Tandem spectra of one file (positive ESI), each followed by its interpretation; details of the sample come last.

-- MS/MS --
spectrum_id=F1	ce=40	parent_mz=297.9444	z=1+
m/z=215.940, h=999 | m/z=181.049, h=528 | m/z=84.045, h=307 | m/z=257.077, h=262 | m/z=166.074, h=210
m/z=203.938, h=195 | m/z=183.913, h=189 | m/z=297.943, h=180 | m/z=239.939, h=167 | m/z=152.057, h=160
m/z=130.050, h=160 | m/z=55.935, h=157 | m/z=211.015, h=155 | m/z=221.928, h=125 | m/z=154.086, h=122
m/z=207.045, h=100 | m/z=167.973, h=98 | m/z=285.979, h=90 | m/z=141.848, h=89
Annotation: Small ions: 84.045 C4H6NO+. The spectrum may be mixed. Retention time: 2.5 min.

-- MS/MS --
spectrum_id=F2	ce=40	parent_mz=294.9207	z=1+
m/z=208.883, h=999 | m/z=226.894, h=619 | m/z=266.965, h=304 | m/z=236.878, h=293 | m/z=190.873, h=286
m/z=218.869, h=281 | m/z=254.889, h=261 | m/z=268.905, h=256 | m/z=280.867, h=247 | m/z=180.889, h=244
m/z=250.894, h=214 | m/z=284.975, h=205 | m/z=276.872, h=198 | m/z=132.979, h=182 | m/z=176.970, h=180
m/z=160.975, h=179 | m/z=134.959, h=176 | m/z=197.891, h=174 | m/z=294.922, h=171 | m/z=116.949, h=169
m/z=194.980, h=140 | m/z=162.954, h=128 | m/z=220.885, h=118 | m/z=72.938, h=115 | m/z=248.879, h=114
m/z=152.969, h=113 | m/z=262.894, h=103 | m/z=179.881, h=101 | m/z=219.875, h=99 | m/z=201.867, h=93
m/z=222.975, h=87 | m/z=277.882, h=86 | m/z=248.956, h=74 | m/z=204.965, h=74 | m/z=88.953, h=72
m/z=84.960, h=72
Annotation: Likely inorganic or metal-containing ion. The spectrum may be mixed. Retention time: 2.4 min.

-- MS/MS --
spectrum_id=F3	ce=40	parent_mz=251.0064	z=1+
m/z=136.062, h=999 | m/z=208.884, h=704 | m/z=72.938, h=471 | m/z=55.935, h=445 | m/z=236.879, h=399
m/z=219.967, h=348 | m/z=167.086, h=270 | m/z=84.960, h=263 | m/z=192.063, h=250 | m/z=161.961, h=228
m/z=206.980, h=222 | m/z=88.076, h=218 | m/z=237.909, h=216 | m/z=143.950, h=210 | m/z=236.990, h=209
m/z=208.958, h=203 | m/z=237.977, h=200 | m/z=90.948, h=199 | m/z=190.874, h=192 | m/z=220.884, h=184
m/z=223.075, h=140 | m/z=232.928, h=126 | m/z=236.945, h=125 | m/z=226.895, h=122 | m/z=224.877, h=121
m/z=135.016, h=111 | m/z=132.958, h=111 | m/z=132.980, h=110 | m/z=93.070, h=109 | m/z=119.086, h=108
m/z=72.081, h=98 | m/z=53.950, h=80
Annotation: Likely inorganic or metal-containing ion. The spectrum may be mixed. Retention time: 2.6 min.

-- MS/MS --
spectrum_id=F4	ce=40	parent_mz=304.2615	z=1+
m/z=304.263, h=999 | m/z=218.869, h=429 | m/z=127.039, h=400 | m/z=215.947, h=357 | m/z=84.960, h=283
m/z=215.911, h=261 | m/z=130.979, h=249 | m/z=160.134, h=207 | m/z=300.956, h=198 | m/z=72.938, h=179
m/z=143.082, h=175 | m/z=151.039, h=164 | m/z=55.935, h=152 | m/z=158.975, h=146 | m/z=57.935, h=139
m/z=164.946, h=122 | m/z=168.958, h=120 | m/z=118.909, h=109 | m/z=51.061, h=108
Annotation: Tentative composition C18H35NNaO+. Another ion of the same compound would help confirm this. Much of the strong signal is not assigned to this ion. The spectrum may be mixed. Retention time: 2.3 min.

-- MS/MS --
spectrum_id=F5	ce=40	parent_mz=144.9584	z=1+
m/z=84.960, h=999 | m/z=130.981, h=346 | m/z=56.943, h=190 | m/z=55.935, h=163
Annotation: Likely inorganic or metal-containing ion. The spectrum may be mixed. Retention time: 2.4 min.

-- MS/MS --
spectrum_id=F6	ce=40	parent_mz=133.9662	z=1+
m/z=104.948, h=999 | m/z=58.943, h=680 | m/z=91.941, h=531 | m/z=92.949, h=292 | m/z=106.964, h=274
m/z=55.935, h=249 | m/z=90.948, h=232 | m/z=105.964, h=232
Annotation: Likely inorganic or metal-containing ion. The spectrum may be mixed. Retention time: 2.5 min.

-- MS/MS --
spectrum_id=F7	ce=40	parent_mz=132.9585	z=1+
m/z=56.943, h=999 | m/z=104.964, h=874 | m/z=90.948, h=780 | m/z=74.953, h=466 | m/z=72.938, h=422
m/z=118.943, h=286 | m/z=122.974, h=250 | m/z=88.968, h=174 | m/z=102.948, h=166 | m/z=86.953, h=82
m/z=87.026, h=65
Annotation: Likely inorganic or metal-containing ion. Retention time: 2.4 min.

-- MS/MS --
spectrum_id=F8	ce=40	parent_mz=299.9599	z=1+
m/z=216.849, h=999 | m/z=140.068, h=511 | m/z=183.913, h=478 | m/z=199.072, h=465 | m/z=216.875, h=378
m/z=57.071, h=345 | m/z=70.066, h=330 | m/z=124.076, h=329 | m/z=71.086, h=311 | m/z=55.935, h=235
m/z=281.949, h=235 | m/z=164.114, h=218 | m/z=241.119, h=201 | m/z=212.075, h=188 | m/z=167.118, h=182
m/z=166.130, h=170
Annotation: Losses from the precursor: H2O to 281.949. Small ions: 71.086 C5H11+, 70.066 C4H8N+, 57.071 C4H9+. Retention time: 2.4 min.

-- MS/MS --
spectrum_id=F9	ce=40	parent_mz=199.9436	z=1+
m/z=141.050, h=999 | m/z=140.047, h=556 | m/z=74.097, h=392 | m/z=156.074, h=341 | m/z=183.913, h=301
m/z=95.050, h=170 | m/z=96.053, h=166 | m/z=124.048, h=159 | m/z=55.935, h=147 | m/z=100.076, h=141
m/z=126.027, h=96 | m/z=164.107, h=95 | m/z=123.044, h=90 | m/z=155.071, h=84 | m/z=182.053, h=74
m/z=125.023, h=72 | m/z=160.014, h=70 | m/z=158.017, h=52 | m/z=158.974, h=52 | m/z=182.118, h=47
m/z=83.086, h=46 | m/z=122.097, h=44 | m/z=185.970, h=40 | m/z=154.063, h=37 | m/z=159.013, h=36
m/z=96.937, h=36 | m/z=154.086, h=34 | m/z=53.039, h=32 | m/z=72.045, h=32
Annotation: No annotation. The spectrum may be mixed. Retention time: 2.5 min.

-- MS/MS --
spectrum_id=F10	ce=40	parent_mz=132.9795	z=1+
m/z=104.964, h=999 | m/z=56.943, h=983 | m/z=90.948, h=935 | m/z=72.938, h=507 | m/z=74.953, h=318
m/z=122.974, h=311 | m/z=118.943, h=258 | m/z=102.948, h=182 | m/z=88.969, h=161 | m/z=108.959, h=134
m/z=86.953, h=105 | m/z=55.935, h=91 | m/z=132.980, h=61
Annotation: Likely inorganic or metal-containing ion. The spectrum may be mixed. Retention time: 2.4 min.

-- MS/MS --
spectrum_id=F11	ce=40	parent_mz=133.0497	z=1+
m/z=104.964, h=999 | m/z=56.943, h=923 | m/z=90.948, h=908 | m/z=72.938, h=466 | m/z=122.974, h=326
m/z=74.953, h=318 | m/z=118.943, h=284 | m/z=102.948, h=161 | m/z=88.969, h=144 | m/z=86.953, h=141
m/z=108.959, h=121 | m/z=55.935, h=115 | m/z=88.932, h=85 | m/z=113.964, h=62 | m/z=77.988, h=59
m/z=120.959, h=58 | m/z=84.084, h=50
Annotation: Likely inorganic or metal-containing ion. The spectrum may be mixed. Retention time: 2.4 min.

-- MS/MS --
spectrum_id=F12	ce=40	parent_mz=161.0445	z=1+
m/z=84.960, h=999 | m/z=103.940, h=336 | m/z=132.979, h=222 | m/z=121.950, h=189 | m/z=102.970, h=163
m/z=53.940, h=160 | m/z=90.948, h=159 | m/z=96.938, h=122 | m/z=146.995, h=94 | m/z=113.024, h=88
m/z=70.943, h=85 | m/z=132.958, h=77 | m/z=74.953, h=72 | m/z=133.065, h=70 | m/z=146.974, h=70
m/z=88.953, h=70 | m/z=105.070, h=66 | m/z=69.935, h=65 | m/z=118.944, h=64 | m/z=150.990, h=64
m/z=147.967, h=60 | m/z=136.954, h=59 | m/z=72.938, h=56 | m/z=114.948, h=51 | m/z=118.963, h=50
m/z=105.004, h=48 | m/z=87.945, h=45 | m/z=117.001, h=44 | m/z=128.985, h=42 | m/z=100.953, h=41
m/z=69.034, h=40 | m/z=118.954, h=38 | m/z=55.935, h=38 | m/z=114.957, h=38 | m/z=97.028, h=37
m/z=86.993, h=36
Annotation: Tentative composition C6H9O5+. The call may need more than this one scan. Much of the strong signal is not assigned to this ion. The spectrum may be mixed. Retention time: 2.6 min.

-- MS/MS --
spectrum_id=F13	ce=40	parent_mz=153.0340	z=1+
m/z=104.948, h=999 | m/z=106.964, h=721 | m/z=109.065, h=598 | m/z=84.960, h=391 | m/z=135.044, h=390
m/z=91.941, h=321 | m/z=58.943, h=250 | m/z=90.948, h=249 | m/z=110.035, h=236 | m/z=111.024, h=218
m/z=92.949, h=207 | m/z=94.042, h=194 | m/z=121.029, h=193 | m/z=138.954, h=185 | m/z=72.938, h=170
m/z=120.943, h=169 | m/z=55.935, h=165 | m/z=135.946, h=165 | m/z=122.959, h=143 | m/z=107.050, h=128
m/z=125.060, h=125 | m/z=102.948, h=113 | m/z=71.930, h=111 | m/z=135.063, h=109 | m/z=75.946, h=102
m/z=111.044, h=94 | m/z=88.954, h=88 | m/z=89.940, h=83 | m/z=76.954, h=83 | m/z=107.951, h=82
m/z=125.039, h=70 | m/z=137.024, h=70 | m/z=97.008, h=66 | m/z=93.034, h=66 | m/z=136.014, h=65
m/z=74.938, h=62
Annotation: Unknown. The spectrum may be mixed. Retention time: 2.3 min.

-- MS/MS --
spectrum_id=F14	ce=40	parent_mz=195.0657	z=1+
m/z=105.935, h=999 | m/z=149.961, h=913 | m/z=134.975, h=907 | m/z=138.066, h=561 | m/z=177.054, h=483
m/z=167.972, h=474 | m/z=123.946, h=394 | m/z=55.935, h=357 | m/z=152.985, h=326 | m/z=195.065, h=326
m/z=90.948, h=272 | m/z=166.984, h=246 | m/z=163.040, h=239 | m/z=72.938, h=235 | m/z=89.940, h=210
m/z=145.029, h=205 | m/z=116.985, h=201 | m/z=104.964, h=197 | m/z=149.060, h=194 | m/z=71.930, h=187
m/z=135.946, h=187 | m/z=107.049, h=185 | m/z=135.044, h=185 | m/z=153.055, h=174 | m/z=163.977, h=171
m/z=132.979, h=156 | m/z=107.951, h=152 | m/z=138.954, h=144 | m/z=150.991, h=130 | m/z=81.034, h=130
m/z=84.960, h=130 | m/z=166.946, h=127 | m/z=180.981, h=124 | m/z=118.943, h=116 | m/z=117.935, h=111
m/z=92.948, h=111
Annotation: Tentative composition C10H11O4+. Another ion of the same compound would help confirm this. Much of the strong signal is not assigned to this ion. The spectrum may be mixed. Retention time: 2.5 min.

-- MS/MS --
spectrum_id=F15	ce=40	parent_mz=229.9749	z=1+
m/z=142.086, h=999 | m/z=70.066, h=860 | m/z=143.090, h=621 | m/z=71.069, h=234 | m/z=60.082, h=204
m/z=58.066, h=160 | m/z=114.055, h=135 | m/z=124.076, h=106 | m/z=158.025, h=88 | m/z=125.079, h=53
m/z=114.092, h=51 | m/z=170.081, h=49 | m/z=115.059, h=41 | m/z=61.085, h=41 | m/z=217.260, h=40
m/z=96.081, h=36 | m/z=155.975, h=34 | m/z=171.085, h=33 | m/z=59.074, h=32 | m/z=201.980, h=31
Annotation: No confident match or formula. The spectrum may be mixed. Retention time: 2.3 min.

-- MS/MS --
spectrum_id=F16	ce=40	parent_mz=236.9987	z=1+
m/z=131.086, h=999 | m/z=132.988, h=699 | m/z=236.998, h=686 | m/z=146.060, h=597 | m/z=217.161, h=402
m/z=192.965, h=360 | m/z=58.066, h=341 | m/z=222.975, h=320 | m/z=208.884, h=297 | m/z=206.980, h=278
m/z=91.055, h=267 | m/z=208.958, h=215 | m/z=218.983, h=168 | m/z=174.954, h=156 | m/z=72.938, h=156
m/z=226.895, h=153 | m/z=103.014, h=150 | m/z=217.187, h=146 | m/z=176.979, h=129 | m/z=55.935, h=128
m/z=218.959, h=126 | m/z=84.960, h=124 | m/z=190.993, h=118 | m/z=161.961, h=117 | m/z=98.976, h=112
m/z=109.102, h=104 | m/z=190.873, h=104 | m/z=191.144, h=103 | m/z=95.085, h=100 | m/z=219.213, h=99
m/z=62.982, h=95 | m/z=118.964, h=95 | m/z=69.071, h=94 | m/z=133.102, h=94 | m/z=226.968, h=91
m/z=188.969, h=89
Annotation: Likely inorganic or metal-containing ion. The spectrum may be mixed. Retention time: 2.3 min.

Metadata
Organism: Triticum aestivum
Mass spectrometer: Thermo Q Exactive HF-X Orbitrap
Run details: method: positive polarity, C18; material: grain; extract: 80% methanol; strain: Zhengmai 7698; cultivar: ZM7698; sample source: wheat grains
Project: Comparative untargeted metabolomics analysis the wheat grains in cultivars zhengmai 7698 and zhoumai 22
